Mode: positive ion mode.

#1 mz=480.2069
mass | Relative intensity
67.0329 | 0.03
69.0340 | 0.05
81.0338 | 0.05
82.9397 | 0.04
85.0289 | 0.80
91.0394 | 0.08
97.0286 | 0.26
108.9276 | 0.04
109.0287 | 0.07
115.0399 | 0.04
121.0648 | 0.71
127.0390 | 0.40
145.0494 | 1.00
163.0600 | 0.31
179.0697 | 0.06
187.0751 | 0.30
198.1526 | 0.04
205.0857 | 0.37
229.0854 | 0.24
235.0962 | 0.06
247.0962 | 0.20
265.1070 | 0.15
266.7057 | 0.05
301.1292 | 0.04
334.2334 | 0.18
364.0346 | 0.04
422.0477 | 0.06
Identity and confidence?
[M+NH4]+ of C20H30O12; a weak lead is OCC1OC(OCCc2ccc(OC3OC(CO)C(O)C(O)C3O)cc2)C(O)C(O)C1O or something close to it. tR 3.0 min.
Peak formulas, by exact mass: 69.0340 C4H5O+ | 81.0338 C5H5O+ | 85.0289 C4H5O2+ | 91.0394 C3H7O3+ | 97.0286 C5H5O2+ | 109.0287 C6H5O2+ | 115.0399 C5H7O3+ | 121.0648 C8H9O+ | 127.0390 C6H7O3+ | 145.0494 C6H9O4+ | 163.0600 C6H11O5+ | 179.0697 C10H11O3+ | 187.0751 C12H11O2+ | 205.0857 C12H13O3+ | 229.0854 C14H13O3+ | 235.0962 C13H15O4+ | 247.0962 C14H15O4+ | 301.1292 C14H21O7+

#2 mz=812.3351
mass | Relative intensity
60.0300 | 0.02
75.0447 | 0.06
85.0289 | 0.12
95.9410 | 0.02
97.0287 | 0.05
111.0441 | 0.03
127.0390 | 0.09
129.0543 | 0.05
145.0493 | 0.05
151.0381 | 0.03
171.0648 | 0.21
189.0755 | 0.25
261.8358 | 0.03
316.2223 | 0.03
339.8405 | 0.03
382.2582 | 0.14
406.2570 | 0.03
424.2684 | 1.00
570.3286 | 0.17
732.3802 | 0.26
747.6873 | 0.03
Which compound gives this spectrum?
Mass differences fit SO3 to 732.3802. By mass alone: 127.0390 C6H7O3+, 85.0289 C4H5O2+, 75.0447 C3H7O2+. No confident formula. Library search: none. tR 4.3 min.

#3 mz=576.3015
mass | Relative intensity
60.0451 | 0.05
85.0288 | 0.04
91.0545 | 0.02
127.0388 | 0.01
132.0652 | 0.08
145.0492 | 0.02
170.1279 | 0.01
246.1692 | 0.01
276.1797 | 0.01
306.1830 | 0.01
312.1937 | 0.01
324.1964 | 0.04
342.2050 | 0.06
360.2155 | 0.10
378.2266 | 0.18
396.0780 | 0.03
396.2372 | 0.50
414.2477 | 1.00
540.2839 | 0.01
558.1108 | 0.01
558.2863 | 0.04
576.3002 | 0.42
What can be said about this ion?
Likely formula C27H45NO12 ([M+H]+, ion C27H46NO12+). tR 1.9 min.
Possible structures for C27H45NO12 [M+H]+ (probability): 0.09 OCC1NC(C(O)C(O)CCCCCCC(O)C(O)c2ccccc2)C(OC2OC(CO)C(O)C(O)C2O)C1O | 0.04 OCC1NC(C(O)CCCCCCC(O)C(O)Cc2ccc(O)cc2)C(OC2OC(CO)C(O)C(O)C2O)C1O (in silico) | 0.87 none of these
Peak formulas, by exact mass: 60.0451 C2H6NO+ | 85.0288 C4H5O2+ | 132.0652 C5H10NO3+ | 378.2266 C21H32NO5+ | 396.2372 C21H34NO6+ | 414.2477 C21H36NO7+ | 576.3002 precursor

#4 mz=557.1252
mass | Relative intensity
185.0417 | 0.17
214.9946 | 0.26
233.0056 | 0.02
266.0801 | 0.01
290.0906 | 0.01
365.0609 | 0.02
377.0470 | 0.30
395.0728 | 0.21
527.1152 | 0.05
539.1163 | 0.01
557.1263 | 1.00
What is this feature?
Ion formula probably C25H26NaO13+. tR 4.1 min.
Peak formulas, by exact mass: 185.0417 C6H10NaO5+ | 233.0056 C9H6NaO6+ | 377.0470 C15H14NaO10+ | 395.0728 C19H16NaO8+ | 527.1152 C24H24NaO12+ (CH2O lost) | 557.1263 precursor

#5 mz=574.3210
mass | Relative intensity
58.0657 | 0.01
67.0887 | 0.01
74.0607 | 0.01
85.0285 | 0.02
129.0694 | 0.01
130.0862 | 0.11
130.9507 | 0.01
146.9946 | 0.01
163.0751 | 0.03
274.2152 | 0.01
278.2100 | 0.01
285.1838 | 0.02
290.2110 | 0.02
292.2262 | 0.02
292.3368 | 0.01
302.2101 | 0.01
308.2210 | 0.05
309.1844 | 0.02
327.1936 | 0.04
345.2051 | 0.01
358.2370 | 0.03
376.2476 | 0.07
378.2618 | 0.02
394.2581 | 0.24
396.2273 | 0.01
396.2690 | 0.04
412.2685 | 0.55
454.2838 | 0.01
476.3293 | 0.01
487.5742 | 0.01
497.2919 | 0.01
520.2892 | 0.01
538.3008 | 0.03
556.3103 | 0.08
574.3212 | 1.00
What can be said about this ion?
Ion formula probably C28H48NO11+. tR 4.1 min.
Peak formulas, by exact mass: 130.0862 C6H12NO2+ | 163.0751 C10H11O2+ | 285.1838 C19H25O2+ | 290.2110 C18H28NO2+ | 308.2210 C18H30NO3+ | 376.2476 C22H34NO4+ | 394.2581 C22H36NO5+ | 412.2685 C22H38NO6+ | 538.3008 C28H44NO9+ (2 H2O lost) | 556.3103 C28H46NO10+ (H2O lost) | 574.3212 precursor

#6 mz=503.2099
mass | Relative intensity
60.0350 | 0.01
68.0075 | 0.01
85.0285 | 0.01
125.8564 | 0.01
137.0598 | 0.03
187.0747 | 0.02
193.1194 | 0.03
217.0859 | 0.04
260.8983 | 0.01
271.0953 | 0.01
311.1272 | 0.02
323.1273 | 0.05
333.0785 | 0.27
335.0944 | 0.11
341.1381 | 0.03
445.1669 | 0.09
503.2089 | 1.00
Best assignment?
Ion formula probably C21H36NaO12+. tR 3.7 min.
Peak formulas, by exact mass: 137.0598 C8H9O2+ | 187.0747 C12H11O2+ | 193.1194 C10H18NaO2+ | 217.0859 C13H13O3+ | 333.0785 C11H18NaO10+ | 335.0944 C11H20NaO10+ | 445.1669 C18H30NaO11+ (C3H6O lost) | 503.2089 precursor

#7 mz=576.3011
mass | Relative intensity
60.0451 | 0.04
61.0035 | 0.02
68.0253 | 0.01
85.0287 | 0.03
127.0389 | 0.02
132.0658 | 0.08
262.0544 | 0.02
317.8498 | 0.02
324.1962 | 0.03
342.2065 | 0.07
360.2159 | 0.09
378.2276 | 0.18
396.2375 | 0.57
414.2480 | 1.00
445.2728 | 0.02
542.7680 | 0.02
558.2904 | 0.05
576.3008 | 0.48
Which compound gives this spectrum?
Likely formula C27H45NO12 ([M+H]+, ion C27H46NO12+). tR 3.2 min.
Possible structures for C27H45NO12 [M+H]+ (probability): 0.10 OCC1NC(C(O)C(O)CCCCCCC(O)C(O)c2ccccc2)C(OC2OC(CO)C(O)C(O)C2O)C1O | 0.04 OCC1NC(C(O)CCCCCCC(O)C(O)Cc2ccc(O)cc2)C(OC2OC(CO)C(O)C(O)C2O)C1O (in silico) | 0.86 none of these
Peak formulas, by exact mass: 132.0658 C5H10NO3+ | 378.2276 C21H32NO5+ | 396.2375 C21H34NO6+ | 414.2480 C21H36NO7+ | 558.2904 C27H44NO11+ (H2O lost) | 576.3008 precursor

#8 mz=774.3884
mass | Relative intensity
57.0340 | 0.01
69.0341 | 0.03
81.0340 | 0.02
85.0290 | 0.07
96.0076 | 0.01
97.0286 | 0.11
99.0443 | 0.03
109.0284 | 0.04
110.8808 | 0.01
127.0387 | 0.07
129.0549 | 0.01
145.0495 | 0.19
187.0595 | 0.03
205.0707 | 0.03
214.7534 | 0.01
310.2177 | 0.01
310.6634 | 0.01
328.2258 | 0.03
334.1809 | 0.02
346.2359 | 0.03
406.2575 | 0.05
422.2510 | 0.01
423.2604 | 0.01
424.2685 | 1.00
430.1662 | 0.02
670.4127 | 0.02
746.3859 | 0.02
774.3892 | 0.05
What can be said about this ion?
Ion formula probably C37H60NO16+. tR 4.1 min.
Peak formulas, by exact mass: 85.0290 C4H5O2+ | 97.0286 C5H5O2+ | 127.0387 C6H7O3+ | 145.0495 C6H9O4+ | 406.2575 C23H36NO5+ | 424.2685 C23H38NO6+ | 774.3892 precursor

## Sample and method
Organism: Tilia americana
Acquired on: Orbitrap Fusion
Sample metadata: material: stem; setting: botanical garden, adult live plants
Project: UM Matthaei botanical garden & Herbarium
Keywords: Plant peptides
